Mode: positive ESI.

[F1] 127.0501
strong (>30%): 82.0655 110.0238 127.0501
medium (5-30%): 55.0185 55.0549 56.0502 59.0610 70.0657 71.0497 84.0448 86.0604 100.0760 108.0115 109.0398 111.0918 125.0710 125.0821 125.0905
Ion C5H7N2O2+, likely [M+H]+ of C5H6N2O2; structure open. Retention time: 3.4 min.

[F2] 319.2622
strong (>30%): 67.0548 [C5H7+] 79.0546 [C6H7+] 81.0703 [C6H9+] 91.0545 [C7H7+] 93.0702 [C7H9+] 95.0858 [C7H11+] 105.0701 [C8H9+] 107.0856 [C8H11+] 121.1012 [C9H13+] 319.2624 [C21H35O2+ precursor]
medium (5-30%): 55.0549 [C4H7+] 69.0704 [C5H9+] 109.1013 [C8H13+] 119.0855 [C9H11+] 131.0853 [C10H11+] 133.1012 [C10H13+] 135.1166 [C10H15+] 303.2310 [C20H31O2+]
Tentatively the lipid FA 20:3;O methyl ester (C21H36O3, [M+H-H2O]+). Retention time: 3.3 min.

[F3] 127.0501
strong (>30%): 82.0655 110.0238 [C5H4NO2+] 127.0501 [C5H7N2O2+ precursor]
medium (5-30%): 55.0549 [C4H7+] 57.0454 [C2H5N2+] 71.0497 [C4H7O+] 84.0448 [C4H6NO+] 84.9600 100.0759 109.0397 [C5H5N2O+]
weak (<5%): 55.0185 [C3H3O+] 56.0501 [C3H6N+] 70.0656 80.0499 81.0704 82.0292 [C4H4NO+] 84.0812 108.0115
Ion C5H7N2O2+, likely [M+H]+ of C5H6N2O2; structure open. Retention time: 2.8 min.
Structure candidates for C5H6N2O2 [M+H]+, most likely first: 0.21 Thymine, Cc1cnc(O)nc1O; 0.06 6-methyl-1H-pyrimidine-2,4-dione, Cc1cc(=O)[nH]c(=O)[nH]1; 0.73 none of these

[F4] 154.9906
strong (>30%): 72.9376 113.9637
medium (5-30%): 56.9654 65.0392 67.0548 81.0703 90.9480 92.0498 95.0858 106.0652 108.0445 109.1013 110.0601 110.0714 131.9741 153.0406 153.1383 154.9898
Likely iron adduct ion: FeC4H7N2O+. Retention time: 2.4 min.

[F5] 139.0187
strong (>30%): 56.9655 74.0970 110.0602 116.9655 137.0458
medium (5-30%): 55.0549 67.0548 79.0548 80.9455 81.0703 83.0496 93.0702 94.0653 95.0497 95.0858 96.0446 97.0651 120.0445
Reads as inorganic or metal-containing ion. A better scan would help confirm this. Retention time: 2.3 min.

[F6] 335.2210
strong (>30%): 55.0549 [C4H7+] 60.0450 67.0548 [C5H7+] 69.0704 [C5H9+] 71.0860 [C5H11+] 79.0547 [C6H7+] 81.0703 [C6H9+] 91.0544 [C7H7+] 93.0701 [C7H9+] 95.0859 [C7H11+] 101.0600 [C5H9O2+] 105.0701 [C8H9+] 117.0698 [C9H9+] 119.0854 [C9H11+] 335.2209 [C20H31O4+ precursor]
medium (5-30%): 83.0495 [C5H7O+] 299.1993 317.2101 [C20H29O3+]
The ion is C20H31O4+. Retention time: 2.6 min.

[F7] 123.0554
strong (>30%): 123.0553 [C6H7N2O+ precursor]
medium (5-30%): 80.0499 [C5H6N+] 96.0447 [C5H6NO+] 105.0701
weak (<5%): 53.0393 67.0547 [C5H7+] 69.9264 78.0342 [C5H4N+] 79.0183 [C5H3O+] 79.0547 81.0533 81.0703 83.0607 93.0703 94.0654 95.0494 95.0858 106.0291 [C6H4NO+]
Tentatively Nicotinamide, NC(=O)c1cccnc1 or a related isomer (C6H6N2O, [M+H]+). Class: Pyridines and derivatives. Retention time: 2.6 min.
Structure candidates for C6H6N2O [M+H]+, most likely first: 0.44 Nicotinamide, NC(=O)c1cccnc1; 0.56 none of these

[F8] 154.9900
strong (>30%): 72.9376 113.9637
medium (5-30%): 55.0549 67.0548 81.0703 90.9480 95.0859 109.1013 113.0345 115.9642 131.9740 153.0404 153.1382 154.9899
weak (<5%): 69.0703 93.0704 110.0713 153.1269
Likely iron adduct ion: FeC4H7N2O+. A better scan would help confirm this. Retention time: 2.8 min.

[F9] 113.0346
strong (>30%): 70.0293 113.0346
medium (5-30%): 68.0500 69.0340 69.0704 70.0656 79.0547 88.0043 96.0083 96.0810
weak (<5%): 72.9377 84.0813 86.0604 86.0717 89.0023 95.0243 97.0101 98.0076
Tentatively Uracil, O=c1cc[nH]c(=O)[nH]1 or a related isomer (C4H4N2O2, [M+H]+). Retention time: 2.8 min.

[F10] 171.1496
strong (>30%): 72.0449 [C3H6NO+] 84.0448 [C4H6NO+] 89.0713 [C3H9N2O+] 93.0577 [C6H7N+•] 122.0193 150.0140 171.1489 [C9H19N2O+ precursor]
medium (5-30%): 55.0549 [C4H7+] 69.0704 [C5H9+] 83.0859 [C6H11+] 86.0968 [C5H12N+] 88.9529 92.0497 [C6H6N+] 128.9507 130.0498 130.9663 132.0036 148.9769
Tentatively 3-Cyclohexyl-1,1-dimethylurea, CN(C)C(=O)NC1CCCCC1 (C9H18N2O, [M+H]+). A better scan would help confirm this. Retention time: 2.4 min.
Structure candidates for C9H18N2O [M+H]+, most likely first: 0.58 3-Cyclohexyl-1,1-dimethylurea, CN(C)C(=O)NC1CCCCC1; 0.42 none of these

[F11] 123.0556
strong (>30%): 123.0553 [C6H7N2O+ precursor]
medium (5-30%): 80.0499 [C5H6N+] 96.0447 [C5H6NO+]
weak (<5%): 53.0392 [C4H5+] 67.0547 [C5H7+] 76.0221 78.0344 [C5H4N+] 79.0183 [C5H3O+] 79.0547 81.0533 81.0702 83.0607 95.0494 95.0605 95.0858 105.0701 106.0294 [C6H4NO+] 107.0604
Tentatively Nicotinamide, NC(=O)c1cccnc1 or a related isomer (C6H6N2O, [M+H]+). Class: Pyridines and derivatives. Retention time: 2.5 min.
Structure candidates for C6H6N2O [M+H]+, most likely first: 0.44 Nicotinamide, NC(=O)c1cccnc1; 0.56 none of these

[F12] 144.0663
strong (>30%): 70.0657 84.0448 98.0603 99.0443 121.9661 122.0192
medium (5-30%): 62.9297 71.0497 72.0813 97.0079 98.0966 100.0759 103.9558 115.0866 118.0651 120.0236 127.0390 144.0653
Precursor loses CH3NO to 99.0443, CH2O2 to 98.0603, C2H4O2 to 84.0448, C2H2O3 to 70.0657. Fragments with one fitting formula: 99.0443 C5H7O2+, 98.0603 C5H8NO+, 84.0448 C4H6NO+, 72.0813 C4H10N+, 71.0497 C4H7O+, 70.0657 C4H8N+. Retention time: 2.3 min.

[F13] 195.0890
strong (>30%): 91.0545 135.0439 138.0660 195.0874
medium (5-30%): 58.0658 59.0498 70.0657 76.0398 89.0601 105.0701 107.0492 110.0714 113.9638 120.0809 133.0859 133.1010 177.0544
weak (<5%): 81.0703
Fragments with one fitting formula: 138.0660 C6H8N3O+, 120.0809 C8H10N+, 110.0714 C5H8N3+, 105.0701 C8H9+, 91.0545 C7H7+, 89.0601 C4H9O2+, 76.0398 C2H6NO2+, 70.0657 C4H8N+, 59.0498 C3H7O+, 58.0658 C3H8N+. Retention time: 2.3 min.

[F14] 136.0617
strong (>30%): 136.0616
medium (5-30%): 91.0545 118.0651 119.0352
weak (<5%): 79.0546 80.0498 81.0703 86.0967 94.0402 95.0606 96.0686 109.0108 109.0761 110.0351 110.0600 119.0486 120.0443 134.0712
Ion formula probably C5H6N5+. Retention time: 3.5 min.

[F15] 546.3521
strong (>30%): 104.1072 [C5H14NO+]
medium (5-30%): 60.0814 [C3H10N+] 86.0968 [C5H12N+] 146.9816 [C2H5NaO4P+] 184.0731 487.2787 [C23H45NaO7P+] 488.2821 546.3524 [C26H54NNaO7P+ precursor]
weak (<5%): 57.0705 [C4H9+] 67.0548 71.0734 71.0861 81.0704 88.0396 95.0859 105.1105 124.9998 341.3040 [C21H41O3+]
Ion C26H54NNaO7P+, likely [M+Na]+ of C26H54NO7P; structure open. Class: Glycerophospholipids. Retention time: 3.0 min.

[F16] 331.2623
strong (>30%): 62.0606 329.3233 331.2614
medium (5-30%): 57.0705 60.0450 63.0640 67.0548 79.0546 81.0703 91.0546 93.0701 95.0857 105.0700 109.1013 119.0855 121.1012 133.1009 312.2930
The ion is C22H35O2+. Retention time: 3.3 min.

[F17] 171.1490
strong (>30%): 72.0449 [C3H6NO+] 84.0448 [C4H6NO+] 86.0968 [C5H12N+] 89.0713 [C3H9N2O+] 92.0498 [C6H6N+] 93.0576 [C6H7N+•] 130.0498 171.1490 [C9H19N2O+ precursor]
medium (5-30%): 55.0549 [C4H7+] 57.0704 [C4H9+] 69.0704 [C5H9+] 72.0812 [C4H10N+] 83.0859 [C6H11+] 91.0544 [C7H7+] 126.0911 [C7H12NO+] 131.0854 132.1017
weak (<5%): 117.0701
Ion C9H19N2O+, likely [M+H]+ of C9H18N2O; structure open. Retention time: 3.4 min.
Structure candidates for C9H18N2O [M+H]+, most likely first: 0.40 3-Cyclohexyl-1,1-dimethylurea, CN(C)C(=O)NC1CCCCC1; 0.60 none of these

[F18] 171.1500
strong (>30%): 72.0449 [C3H6NO+] 83.0859 [C6H11+] 89.0713 [C3H9N2O+] 122.0193 148.9768 150.0140 171.1490 [C9H19N2O+ precursor]
medium (5-30%): 55.0549 [C4H7+] 69.0705 [C5H9+] 84.0448 [C4H6NO+] 86.0968 [C5H12N+] 88.9530 92.0498 [C6H6N+] 93.0576 [C6H7N+•] 109.1013 [C8H13+] 128.9508 130.9663 154.1223 [C9H16NO+]
Ion C9H19N2O+, likely [M+H]+ of C9H18N2O; structure open. A better scan would help confirm this. Retention time: 2.3 min.

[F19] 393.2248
strong (>30%): 393.2239 [C20H34NaO6+ precursor]
medium (5-30%): 149.0231 [C8H5O3+] 375.2133 [C20H32NaO5+]
weak (<5%): 57.0706 71.0861 [C5H11+] 150.0265 357.2036 376.2173
Tentatively 6-keto-PGF1a, CCCCCC(O)C=CC1C(O)CC(O)C1CC(=O)CCCCC(=O)O (C20H34O6, [M+Na]+). Retention time: 2.5 min.
Structure candidates for C20H34O6 [M+Na]+, most likely first: 0.63 6-keto-PGF1a, CCCCCC(O)C=CC1C(O)CC(O)C1CC(=O)CCCCC(=O)O; 0.12 TXB2, CCCCCC(O)C=CC1OC(O)CC(O)C1CC=CCCCC(=O)O; 0.06 19R-Hydroxy-PGE1, CC(O)CCCC(O)C=CC1C(O)CC(=O)C1CCCCCCC(=O)O; 0.19 none of these

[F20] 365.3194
strong (>30%): 69.0704 [C5H9+] 81.0703 [C6H9+] 95.0858 [C7H11+] 105.0700 [C8H9+] 145.1010 [C11H13+] 157.1009 [C12H13+] 159.1166 [C12H15+] 365.3191 [C27H41+ precursor]
medium (5-30%): 55.0549 [C4H7+] 57.0705 [C4H9+] 67.0548 [C5H7+] 83.0859 [C6H11+] 93.0702 [C7H9+] 107.0857 [C8H11+] 109.1013 [C8H13+] 131.0854 [C10H11+] 133.1010 [C10H13+] 147.1166 [C11H15+]
Ion C27H41+, likely [M+H-2H2O]+ of C27H44O2; structure open. Retention time: 3.4 min.

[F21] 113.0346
strong (>30%): 70.0293 [C3H4NO+] 113.0346 [C4H5N2O2+ precursor]
medium (5-30%): 68.0500 69.0704 70.0657 79.0546 86.0716 96.0082 [C4H2NO2+]
weak (<5%): 67.0549 69.0340 86.0603 88.0046 89.0022 95.0241 [C4H3N2O+] 96.0810 97.0103 97.0652 104.0819
Tentatively Uracil, O=c1cc[nH]c(=O)[nH]1 or a related isomer (C4H4N2O2, [M+H]+). Retention time: 3.2 min.
Structure candidates for C4H4N2O2 [M+H]+, most likely first: 0.39 Uracil, O=c1cc[nH]c(=O)[nH]1; 0.61 none of these

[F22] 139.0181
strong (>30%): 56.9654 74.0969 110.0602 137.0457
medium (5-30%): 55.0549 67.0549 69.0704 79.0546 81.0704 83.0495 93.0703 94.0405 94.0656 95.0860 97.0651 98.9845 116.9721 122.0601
Fragments with one fitting formula: 55.0549 C4H7+. Retention time: 2.5 min.

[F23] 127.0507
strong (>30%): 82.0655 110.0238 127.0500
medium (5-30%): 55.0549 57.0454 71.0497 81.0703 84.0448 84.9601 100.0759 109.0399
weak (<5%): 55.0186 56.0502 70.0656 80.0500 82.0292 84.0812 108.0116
Ion C5H7N2O2+, likely [M+H]+ of C5H6N2O2; structure open. Retention time: 2.4 min.

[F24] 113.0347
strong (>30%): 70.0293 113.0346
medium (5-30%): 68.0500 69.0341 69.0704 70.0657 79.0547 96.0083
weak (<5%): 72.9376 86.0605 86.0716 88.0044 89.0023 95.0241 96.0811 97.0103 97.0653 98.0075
Ion C4H5N2O2+, likely [M+H]+ of C4H4N2O2; structure open. Retention time: 2.6 min.

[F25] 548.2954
strong (>30%): 57.0705 [C4H9+] 207.9977 [C3H8NNaO6P+] 341.3039 [C21H41O3+] 443.2516 461.2628 548.2955 [C24H48NNaO9P+ precursor]
medium (5-30%): 67.0548 [C5H7+] 69.0704 [C5H9+] 71.0861 [C5H11+] 81.0702 [C6H9+] 89.0599 [C4H9O2+] 95.0858 [C7H11+] 104.1071 [C5H14NO+] 120.9661 195.0025 [C3H9NaO6P+] 342.3073 462.2663 546.4472
The ion is C24H48NNaO9P+. Class: Glycerophospholipids. Retention time: 3.4 min.

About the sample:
Sample origin: Mus musculus
Instrument: Q Exactive Plus
Sample: health: acute Chagas disease; treatment: infected, carnitine; material: oesophagus; time: 17 days after infection; strain: C3H/HeJ; method: C8 column, positive mode, Q Exactive Plus
Dataset: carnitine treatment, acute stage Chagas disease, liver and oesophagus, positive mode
